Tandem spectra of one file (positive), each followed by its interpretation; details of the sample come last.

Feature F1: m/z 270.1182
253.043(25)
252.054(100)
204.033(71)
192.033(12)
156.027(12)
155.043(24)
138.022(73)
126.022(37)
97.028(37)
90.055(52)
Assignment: Tentative composition C9H20NO8+. Another ion of the same compound would help confirm this. Some main peaks are unassigned, so the spectrum may be mixed. Elutes at 94 s.

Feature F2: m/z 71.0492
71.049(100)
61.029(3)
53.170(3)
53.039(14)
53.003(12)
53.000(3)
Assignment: The ion is C4H7O+. Elutes at 95 s.

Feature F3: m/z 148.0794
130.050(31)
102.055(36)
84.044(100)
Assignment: [M+H]+ of C5H10N2O3, probably Glutamine, NC(=O)CCC(N)C(=O)O. Likely class: Carboxylic acids and derivatives. The selected precursor is its M+1 isotope peak. Elutes at 95 s.

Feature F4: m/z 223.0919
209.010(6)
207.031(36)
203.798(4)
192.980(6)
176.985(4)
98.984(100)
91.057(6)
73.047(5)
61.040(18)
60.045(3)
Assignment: The ion is C7H15N2O6+. This scan alone may not settle the call. Elutes at 95 s.

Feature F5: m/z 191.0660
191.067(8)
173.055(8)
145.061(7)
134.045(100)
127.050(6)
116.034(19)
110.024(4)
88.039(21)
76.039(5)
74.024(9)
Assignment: [M+H]+ of C6H10N2O5; probably Glycyl-dl-aspartic acid, NCC(=O)NC(CC(=O)O)C(=O)O or a near isomer. Likely class: Carboxylic acids and derivatives. Elutes at 96 s.
Peak assignments: m/z 191.067 C6H11N2O5+ (precursor) | m/z 173.055 C6H9N2O4+ (loss of H2O) | m/z 145.061 C5H9N2O3+ (loss of CH2O2) | m/z 134.045 C4H8NO4+ (loss of C2H3NO) | m/z 127.050 C5H7N2O2+ (loss of CH2O2 + H2O) | m/z 116.034 C4H6NO3+ (loss of C2H5NO2) | m/z 88.039 C3H6NO2+ | m/z 76.039 C2H6NO2+ | m/z 74.024 C2H4NO2+
Candidates for C6H10N2O5 [M+H]+, with the chance of each: 0.71 Glycyl-dl-aspartic acid, NCC(=O)NC(CC(=O)O)C(=O)O | 0.29 other

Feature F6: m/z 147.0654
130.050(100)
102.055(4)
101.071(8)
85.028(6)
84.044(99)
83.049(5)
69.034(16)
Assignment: The ion is C6H11O4+. Some main peaks are unassigned, so the spectrum may be mixed. Elutes at 96 s.

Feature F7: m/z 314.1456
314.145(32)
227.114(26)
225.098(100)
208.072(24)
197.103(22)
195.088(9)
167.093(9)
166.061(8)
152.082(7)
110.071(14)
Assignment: [M+H]+ of C12H19N5O5; probably CC(NC(=O)C(Cc1cnc[nH]1)NC(=O)C(N)CO)C(=O)O or a near isomer. Elutes at 97 s.
Peak assignments: m/z 314.145 C12H20N5O5+ (precursor) | m/z 227.114 C9H15N4O3+ (loss of C3H5NO2) | m/z 225.098 C9H13N4O3+ (loss of C3H7NO2) | m/z 208.072 C9H10N3O3+ | m/z 197.103 C8H13N4O2+ | m/z 195.088 C8H11N4O2+ | m/z 167.093 C7H11N4O+ | m/z 166.061 C7H8N3O2+ | m/z 152.082 C7H10N3O+ | m/z 110.071 C5H8N3+
Candidates for C12H19N5O5 [M+H]+, with the chance of each: 0.71 CC(NC(=O)C(Cc1cnc[nH]1)NC(=O)C(N)CO)C(=O)O | 0.29 other

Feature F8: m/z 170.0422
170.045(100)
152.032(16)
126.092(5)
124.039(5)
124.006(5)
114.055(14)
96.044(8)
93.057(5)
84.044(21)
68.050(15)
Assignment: Losses from the precursor: H2O to 152.032. Ranked ion formulas (unconfirmed): C5H9NNaO4+ 0.57. The first would be C5H9NO4 as [M+Na]+. Under C5H9NNaO4+: main product ions: 152.032 C5H7NNaO3+, 96.044 C5H6NO+, 84.044 C4H6NO+, 68.050 C4H6N+. Elutes at 97 s.

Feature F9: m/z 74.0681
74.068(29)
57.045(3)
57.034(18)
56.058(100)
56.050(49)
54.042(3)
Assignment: The ion is C4H9O+. The selected precursor is its M+1 isotope peak. Elutes at 98 s.

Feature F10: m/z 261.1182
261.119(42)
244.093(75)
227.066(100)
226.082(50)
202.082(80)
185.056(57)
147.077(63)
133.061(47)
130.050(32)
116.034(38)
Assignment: C9H17N4O5+; most likely C9H16N4O5 as [M+H]+. No structure assigned. Likely class: Carboxylic acids and derivatives. Elutes at 98 s.
Peak assignments: m/z 261.119 C9H17N4O5+ (precursor) | m/z 244.093 C9H14N3O5+ (loss of NH3) | m/z 226.082 C9H12N3O4+ (loss of H2O + NH3) | m/z 202.082 C7H12N3O4+ (loss of C2H5NO) | m/z 185.056 C7H9N2O4+ (loss of C2H8N2O) | m/z 147.077 C5H11N2O3+ | m/z 133.061 C4H9N2O3+ | m/z 130.050 C5H8NO3+ | m/z 116.034 C4H6NO3+
Candidates for C9H16N4O5 [M+H]+, with the chance of each: 0.12 Asn-Gln, NC(=O)CCC(NC(=O)C(N)CC(N)=O)C(=O)O | 0.06 Glutaminyl-asparagine, NC(=O)CCC(N)C(=O)NC(CC(N)=O)C(=O)O | 0.82 other

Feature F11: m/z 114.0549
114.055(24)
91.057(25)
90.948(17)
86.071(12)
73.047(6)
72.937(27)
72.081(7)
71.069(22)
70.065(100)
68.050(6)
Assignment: Tentative composition C5H8NO2+. The call may need more than this one scan. Elutes at 99 s.

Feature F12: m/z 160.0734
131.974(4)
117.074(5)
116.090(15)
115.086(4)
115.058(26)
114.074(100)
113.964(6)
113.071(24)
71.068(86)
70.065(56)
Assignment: By mass alone: 113.071 C5H9N2O+, 70.065 C4H8N+. Elutes at 100 s.

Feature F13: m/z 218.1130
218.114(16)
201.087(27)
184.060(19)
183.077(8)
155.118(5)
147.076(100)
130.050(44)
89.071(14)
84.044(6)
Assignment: Tentatively Alanyl-l-glutamine, CC(N)C(=O)NC(CCC(N)=O)C(=O)O or a related isomer (C8H15N3O4, [M+H]+). Likely class: Carboxylic acids and derivatives. Elutes at 101 s.
Peak assignments: m/z 218.114 C8H16N3O4+ (precursor) | m/z 201.087 C8H13N2O4+ (loss of NH3) | m/z 183.077 C8H11N2O3+ (loss of H2O + NH3) | m/z 147.076 C5H11N2O3+ (loss of C3H5NO) | m/z 130.050 C5H8NO3+ (loss of C3H8N2O) | m/z 89.071 C3H9N2O+ | m/z 84.044 C4H6NO+
Candidates for C8H15N3O4 [M+H]+, with the chance of each: 0.64 Alanyl-l-glutamine, CC(N)C(=O)NC(CCC(N)=O)C(=O)O | 0.36 other

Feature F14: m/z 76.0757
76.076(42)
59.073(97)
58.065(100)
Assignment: [M+H]+ of C3H9NO, probably Trimethylamine N-oxide, C[N+](C)(C)[O-]. Likely class: Organonitrogen compounds. Elutes at 101 s.
Peak assignments: m/z 76.076 C3H10NO+ (precursor) | m/z 58.065 C3H8N+ (loss of H2O)
Candidates for C3H9NO [M+H]+, with the chance of each: 0.90 Trimethylamine N-oxide, C[N+](C)(C)[O-] | 0.10 other

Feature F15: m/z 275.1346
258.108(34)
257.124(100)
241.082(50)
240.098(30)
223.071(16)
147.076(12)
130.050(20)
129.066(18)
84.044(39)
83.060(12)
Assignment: Tentatively H-Gln-Gln-OH, NC(=O)CCC(N)C(=O)NC(CCC(N)=O)C(=O)O or a related isomer (C10H18N4O5, [M+H]+). Likely class: Carboxylic acids and derivatives. Elutes at 102 s.
Peak assignments: m/z 258.108 C10H16N3O5+ (loss of NH3) | m/z 257.124 C10H17N4O4+ (loss of H2O) | m/z 240.098 C10H14N3O4+ (loss of H2O + NH3) | m/z 147.076 C5H11N2O3+ | m/z 130.050 C5H8NO3+ | m/z 129.066 C5H9N2O2+ | m/z 84.044 C4H6NO+ | m/z 83.060 C4H7N2+
Candidates for C10H18N4O5 [M+H]+, with the chance of each: 0.42 H-Gln-Gln-OH, NC(=O)CCC(N)C(=O)NC(CCC(N)=O)C(=O)O | 0.58 other

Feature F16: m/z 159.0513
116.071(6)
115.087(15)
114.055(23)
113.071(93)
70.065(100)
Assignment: C4H7N4O3+; most likely C4H6N4O3 as [M+H]+. No structure assigned. Some main peaks are unassigned, so the spectrum may be mixed. Elutes at 102 s.

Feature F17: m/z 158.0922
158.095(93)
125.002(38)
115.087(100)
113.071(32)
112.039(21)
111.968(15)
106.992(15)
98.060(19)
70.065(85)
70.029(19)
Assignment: Losses from the precursor: HNCO to 115.087, CH3NO to 113.071. By mass alone: 115.087 C5H11N2O+, 113.071 C5H9N2O+, 112.039 C5H6NO2+, 98.060 C5H8NO+, 70.065 C4H8N+, 70.029 C3H4NO+. Elutes at 102 s.

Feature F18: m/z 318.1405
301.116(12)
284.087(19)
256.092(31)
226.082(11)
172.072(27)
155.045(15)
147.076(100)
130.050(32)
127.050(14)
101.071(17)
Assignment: [M+H]+ of C11H19N5O6; probably Gly-Asn-Gln, NCC(=O)NC(CC(N)=O)C(=O)NC(CCC(N)=O)C(=O)O or a near isomer. Likely class: Polypeptides. Elutes at 103 s.
Peak assignments: m/z 256.092 C10H14N3O5+ (loss of CH6N2O) | m/z 226.082 C9H12N3O4+ (loss of C2H8N2O2) | m/z 172.072 C6H10N3O3+ | m/z 155.045 C6H7N2O3+ | m/z 147.076 C5H11N2O3+ | m/z 130.050 C5H8NO3+ | m/z 127.050 C5H7N2O2+ | m/z 101.071 C4H9N2O+
Candidates for C11H19N5O6 [M+H]+, with the chance of each: 0.70 Gly-Asn-Gln, NCC(=O)NC(CC(N)=O)C(=O)NC(CCC(N)=O)C(=O)O | 0.30 other

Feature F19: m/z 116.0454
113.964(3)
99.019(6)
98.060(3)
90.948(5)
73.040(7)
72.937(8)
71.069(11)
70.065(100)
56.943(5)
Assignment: C3H6N3O2+; most likely C3H5N3O2 as [M+H]+. No structure assigned. Some main peaks are unassigned, so the spectrum may be mixed. Elutes at 104 s.

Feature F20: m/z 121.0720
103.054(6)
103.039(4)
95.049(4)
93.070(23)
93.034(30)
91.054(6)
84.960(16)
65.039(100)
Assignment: Unknown. Elutes at 104 s.

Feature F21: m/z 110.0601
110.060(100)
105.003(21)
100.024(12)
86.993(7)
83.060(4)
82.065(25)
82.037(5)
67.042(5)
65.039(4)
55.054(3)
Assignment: The ion is C6H8NO+. Elutes at 104 s.

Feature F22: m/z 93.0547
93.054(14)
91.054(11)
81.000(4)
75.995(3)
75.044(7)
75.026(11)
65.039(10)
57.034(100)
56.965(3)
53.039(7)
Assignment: Tentatively Glycerol, OCC(O)CO (C3H8O3, [M+H]+). Likely class: Organooxygen compounds. This scan alone may not settle the call. Elutes at 105 s.
Peak assignments: m/z 93.054 C3H9O3+ (precursor) | m/z 75.044 C3H7O2+ (loss of H2O) | m/z 57.034 C3H5O+ (loss of 2 H2O)
Candidates for C3H8O3 [M+H]+, with the chance of each: 0.58 Glycerol, OCC(O)CO | 0.06 propane-1,1,2-triol, CC(O)C(O)O | 0.04 propane-1,2,2-triol, CC(O)(O)CO | 0.32 other

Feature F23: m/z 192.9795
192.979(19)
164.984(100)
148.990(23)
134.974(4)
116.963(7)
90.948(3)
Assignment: Likely inorganic or metal-containing ion. Elutes at 106 s.

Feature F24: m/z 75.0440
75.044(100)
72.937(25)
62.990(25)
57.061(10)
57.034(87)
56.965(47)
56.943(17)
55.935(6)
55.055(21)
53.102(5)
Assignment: C3H7O2+; most likely C3H6O2 as [M+H]+. No structure assigned. Elutes at 107 s.

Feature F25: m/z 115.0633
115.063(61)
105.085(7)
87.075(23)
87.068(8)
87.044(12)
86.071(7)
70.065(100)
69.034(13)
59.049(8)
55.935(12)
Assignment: By mass alone: 87.044 C4H7O2+, 70.065 C4H8N+, 69.034 C4H5O+, 59.049 C3H7O+. Elutes at 107 s.

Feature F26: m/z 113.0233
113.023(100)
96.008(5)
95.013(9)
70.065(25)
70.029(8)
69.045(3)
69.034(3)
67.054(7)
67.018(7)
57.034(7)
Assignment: Losses from the precursor: H2O to 95.013, CO2 to 69.034, CH2O2 to 67.018. By mass alone: 95.013 C5H3O2+, 69.034 C4H5O+, 67.018 C4H3O+, 57.034 C3H5O+. Elutes at 107 s.

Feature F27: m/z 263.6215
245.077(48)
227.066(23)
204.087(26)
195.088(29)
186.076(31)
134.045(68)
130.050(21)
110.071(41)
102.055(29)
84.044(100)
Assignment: Not annotated. Elutes at 107 s.

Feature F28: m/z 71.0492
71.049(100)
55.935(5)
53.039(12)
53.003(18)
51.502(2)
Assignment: Tentative composition C4H7O+. Elutes at 108 s.

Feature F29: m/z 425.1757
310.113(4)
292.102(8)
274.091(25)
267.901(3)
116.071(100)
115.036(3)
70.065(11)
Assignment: Tentative composition C16H29N2O11+. Elutes at 110 s.
Peak assignments: m/z 292.102 C11H18NO8+ | m/z 274.091 C11H16NO7+ | m/z 116.071 C5H10NO2+ | m/z 70.065 C4H8N+

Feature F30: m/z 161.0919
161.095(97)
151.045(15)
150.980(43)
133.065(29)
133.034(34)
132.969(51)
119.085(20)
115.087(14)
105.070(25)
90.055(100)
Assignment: Losses from the precursor: CH2O2 to 115.087. By mass alone: 115.087 C5H11N2O+, 90.055 C3H8NO2+. Elutes at 110 s.

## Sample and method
Organism or sample type: Homo sapiens
This injection: method: LC-MS/MS positive, data-dependent MS2 setting IE1; material: saliva
Data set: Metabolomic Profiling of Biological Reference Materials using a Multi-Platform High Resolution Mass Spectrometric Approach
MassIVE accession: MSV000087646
